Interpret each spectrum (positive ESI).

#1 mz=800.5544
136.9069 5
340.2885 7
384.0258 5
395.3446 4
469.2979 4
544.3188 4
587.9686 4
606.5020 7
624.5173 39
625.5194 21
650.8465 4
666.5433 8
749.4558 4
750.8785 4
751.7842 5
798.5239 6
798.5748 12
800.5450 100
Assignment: Tentative composition C43H78NO12+. Another ion of the same compound would help confirm this. Estimated probability 0.65. Elutes at 573 s.
Peak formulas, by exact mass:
  m/z 800.5450 precursor
  m/z 625.5194 C41H69O4+
  m/z 624.5173 C37H70NO6+
  m/z 469.2979 C22H45O10+

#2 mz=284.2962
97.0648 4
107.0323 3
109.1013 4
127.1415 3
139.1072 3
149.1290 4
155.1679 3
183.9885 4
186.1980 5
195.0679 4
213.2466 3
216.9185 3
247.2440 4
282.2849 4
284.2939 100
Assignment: Tentative composition C18H38NO+. A better scan would help confirm this. Elutes at 536 s.

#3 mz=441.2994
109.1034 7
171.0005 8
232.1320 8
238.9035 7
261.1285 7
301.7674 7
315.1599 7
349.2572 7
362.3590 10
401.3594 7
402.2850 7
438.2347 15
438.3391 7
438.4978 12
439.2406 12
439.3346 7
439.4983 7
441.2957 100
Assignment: Tentative composition C26H42NaO4+. A better scan would help confirm this. Elutes at 631 s.

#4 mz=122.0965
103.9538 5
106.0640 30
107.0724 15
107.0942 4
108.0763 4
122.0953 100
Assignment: Tentatively N,N-Dimethylaniline, CN(C)c1ccccc1 (C8H11N, [M+H]+). Estimated probability 0.65. Elutes at 583 s.
Peak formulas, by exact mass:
  m/z 122.0953 precursor
  m/z 106.0640 C7H8N+ loss of CH4
Candidates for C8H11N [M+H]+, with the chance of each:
  0.65 N,N-Dimethylaniline, CN(C)c1ccccc1
  0.35 none of these

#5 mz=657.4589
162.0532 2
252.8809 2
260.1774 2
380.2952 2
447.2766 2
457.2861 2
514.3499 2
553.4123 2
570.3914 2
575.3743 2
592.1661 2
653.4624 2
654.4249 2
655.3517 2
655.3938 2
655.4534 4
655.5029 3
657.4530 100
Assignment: Tentative composition C34H66NaO10+. Another ion of the same compound would help confirm this. Elutes at 590 s.

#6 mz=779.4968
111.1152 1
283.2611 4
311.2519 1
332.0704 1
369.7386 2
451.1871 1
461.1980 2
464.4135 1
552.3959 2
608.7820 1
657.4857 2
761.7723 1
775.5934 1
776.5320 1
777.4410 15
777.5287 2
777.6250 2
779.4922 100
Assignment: Ion formula C38H76KO13+; adduct and structure open. Another ion of the same compound would help confirm this. Elutes at 500 s.

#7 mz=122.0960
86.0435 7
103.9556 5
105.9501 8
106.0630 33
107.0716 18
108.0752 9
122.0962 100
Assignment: Tentative composition C8H12N+. A better scan would help confirm this. Elutes at 551 s.

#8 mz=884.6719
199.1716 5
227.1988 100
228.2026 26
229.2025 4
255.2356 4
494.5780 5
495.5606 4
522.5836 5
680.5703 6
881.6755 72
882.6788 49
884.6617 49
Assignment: Tentative composition C46H94NO14+. A better scan would help confirm this. Elutes at 663 s.

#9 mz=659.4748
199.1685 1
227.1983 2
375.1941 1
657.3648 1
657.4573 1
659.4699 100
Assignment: Tentatively CCCCCCCCCCCCCCCCCC(=O)OCCOCCOCCOCCOCCOCCOCCOCCO or a related isomer (C34H68O10, [M+Na]+). Likely class: Fatty Acyls. Another ion of the same compound would help confirm this. Estimated probability 0.69. Elutes at 573 s.
Peak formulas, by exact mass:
  m/z 659.4699 precursor
  m/z 227.1983 C14H27O2+
  m/z 199.1685 C12H23O2+

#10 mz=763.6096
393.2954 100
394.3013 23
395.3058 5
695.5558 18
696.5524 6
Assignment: Tentative composition C44H84NaO8+. Estimated probability 0.78. Elutes at 605 s.

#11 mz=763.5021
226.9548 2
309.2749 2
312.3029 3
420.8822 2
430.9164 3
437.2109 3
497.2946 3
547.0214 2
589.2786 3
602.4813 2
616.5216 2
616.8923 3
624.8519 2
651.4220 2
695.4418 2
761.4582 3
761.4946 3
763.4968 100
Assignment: Tentative composition C38H76KO12+. Another ion of the same compound would help confirm this. Elutes at 570 s.

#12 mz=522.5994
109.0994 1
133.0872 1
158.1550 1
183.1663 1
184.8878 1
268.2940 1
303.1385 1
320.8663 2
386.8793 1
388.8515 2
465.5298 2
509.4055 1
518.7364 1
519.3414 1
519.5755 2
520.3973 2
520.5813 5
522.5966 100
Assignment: Tentative composition C36H76N+. A better scan would help confirm this. Elutes at 624 s.

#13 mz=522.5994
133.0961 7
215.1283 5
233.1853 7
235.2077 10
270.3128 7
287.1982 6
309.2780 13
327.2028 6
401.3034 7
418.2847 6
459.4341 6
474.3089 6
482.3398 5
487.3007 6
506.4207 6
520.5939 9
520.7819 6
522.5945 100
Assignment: Tentative composition C36H76N+. A better scan would help confirm this. Elutes at 530 s.

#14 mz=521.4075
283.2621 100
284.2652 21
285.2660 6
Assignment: Tentatively CCCCCCCCCCCCCCCC(=O)OCCOCCOCCOCCOCCOCCO or a related isomer (C28H56O8, [M+H]+). Likely class: Fatty Acyls. Estimated probability 0.66. Elutes at 516 s.
Peak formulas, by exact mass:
  m/z 283.2621 C18H35O2+
Candidates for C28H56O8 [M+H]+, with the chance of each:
  0.66 CCCCCCCCCCCCCCCC(=O)OCCOCCOCCOCCOCCOCCO
  0.34 none of these

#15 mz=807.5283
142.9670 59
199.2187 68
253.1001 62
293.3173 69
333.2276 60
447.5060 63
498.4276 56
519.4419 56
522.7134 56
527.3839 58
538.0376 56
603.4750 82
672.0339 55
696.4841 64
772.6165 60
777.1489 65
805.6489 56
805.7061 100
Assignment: Tentative composition C44H81KO8P+. Another ion of the same compound would help confirm this. Elutes at 566 s.

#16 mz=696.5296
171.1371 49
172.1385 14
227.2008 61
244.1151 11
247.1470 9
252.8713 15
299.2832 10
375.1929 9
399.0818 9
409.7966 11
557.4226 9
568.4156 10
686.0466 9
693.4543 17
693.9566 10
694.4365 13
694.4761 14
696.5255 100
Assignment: Tentative composition C36H74NO11+. A better scan would help confirm this. Elutes at 584 s.

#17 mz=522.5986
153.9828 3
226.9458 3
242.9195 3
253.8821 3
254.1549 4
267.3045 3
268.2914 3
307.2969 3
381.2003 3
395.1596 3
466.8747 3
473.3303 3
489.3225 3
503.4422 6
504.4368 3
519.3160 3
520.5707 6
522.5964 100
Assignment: Tentative composition C36H76N+. A better scan would help confirm this. Elutes at 594 s.

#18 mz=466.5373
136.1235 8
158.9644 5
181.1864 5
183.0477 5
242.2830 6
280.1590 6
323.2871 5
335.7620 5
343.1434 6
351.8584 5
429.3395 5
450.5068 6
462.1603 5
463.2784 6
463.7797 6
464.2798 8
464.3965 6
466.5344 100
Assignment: Tentative composition C32H68N+. A better scan would help confirm this. Elutes at 583 s.

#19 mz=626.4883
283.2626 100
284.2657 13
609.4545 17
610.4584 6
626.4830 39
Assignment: Tentatively CCCCCCCCCCCCCCCC(=O)OCCOCCOCCOCCOCCOCCOCCOCCO or a related isomer (C32H64O10, [M+NH4]+). Likely class: Fatty Acyls. Estimated probability 0.69. Elutes at 508 s.
Peak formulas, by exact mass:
  m/z 626.4830 precursor
  m/z 609.4545 C32H65O10+ loss of NH3
  m/z 283.2626 C18H35O2+
Candidates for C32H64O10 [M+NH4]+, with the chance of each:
  0.69 CCCCCCCCCCCCCCCC(=O)OCCOCCOCCOCCOCCOCCOCCOCCO
  0.31 none of these

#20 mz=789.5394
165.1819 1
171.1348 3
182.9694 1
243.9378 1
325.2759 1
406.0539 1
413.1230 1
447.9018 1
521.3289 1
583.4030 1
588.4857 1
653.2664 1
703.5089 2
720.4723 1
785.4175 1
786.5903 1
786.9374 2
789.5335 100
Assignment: Tentative composition C40H78NaO13+. Another ion of the same compound would help confirm this. Elutes at 574 s.

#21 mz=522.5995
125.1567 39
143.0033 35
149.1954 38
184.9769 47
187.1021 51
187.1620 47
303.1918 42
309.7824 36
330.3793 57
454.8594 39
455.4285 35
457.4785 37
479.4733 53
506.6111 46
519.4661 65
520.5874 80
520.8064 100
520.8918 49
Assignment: Tentative composition C36H76N+. A better scan would help confirm this. Elutes at 561 s.

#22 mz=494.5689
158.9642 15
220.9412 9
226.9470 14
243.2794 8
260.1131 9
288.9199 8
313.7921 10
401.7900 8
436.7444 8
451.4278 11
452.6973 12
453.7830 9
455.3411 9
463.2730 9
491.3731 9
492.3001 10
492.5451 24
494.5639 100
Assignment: Tentative composition C34H72N+. A better scan would help confirm this. Elutes at 587 s.

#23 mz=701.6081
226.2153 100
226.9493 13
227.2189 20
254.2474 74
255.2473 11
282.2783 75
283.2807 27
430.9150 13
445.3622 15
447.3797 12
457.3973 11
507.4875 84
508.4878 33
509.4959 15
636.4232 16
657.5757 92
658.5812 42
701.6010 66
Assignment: Tentative composition C43H82NaO5+. Another ion of the same compound would help confirm this. Elutes at 664 s.

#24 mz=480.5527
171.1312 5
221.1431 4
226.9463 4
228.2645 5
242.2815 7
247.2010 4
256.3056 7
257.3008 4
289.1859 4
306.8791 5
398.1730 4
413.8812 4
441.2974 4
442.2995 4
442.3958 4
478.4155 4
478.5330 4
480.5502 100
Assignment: Tentative composition C33H70N+. A better scan would help confirm this. Elutes at 616 s.

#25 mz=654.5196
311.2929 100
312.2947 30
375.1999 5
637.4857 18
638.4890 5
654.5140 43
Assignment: Tentatively CCCCCCCCCCCCCCCCCC(=O)OCCOCCOCCOCCOCCOCCOCCOCCO or a related isomer (C34H68O10, [M+NH4]+). Likely class: Fatty Acyls. Estimated probability 0.70. Elutes at 573 s.
Peak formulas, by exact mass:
  m/z 654.5140 precursor
  m/z 637.4857 C34H69O10+ loss of NH3
  m/z 311.2929 C20H39O2+
Candidates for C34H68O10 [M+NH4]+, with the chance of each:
  0.70 CCCCCCCCCCCCCCCCCC(=O)OCCOCCOCCOCCOCCOCCOCCOCCO
  0.30 none of these

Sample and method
Source: Cyanobacteria
Mass spectrometer: maXis
Preparation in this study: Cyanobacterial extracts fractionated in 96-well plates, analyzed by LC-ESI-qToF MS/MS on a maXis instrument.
Run details: method: LC-ESI-qToF MS/MS, maXis
Dataset: Cyanobacteria
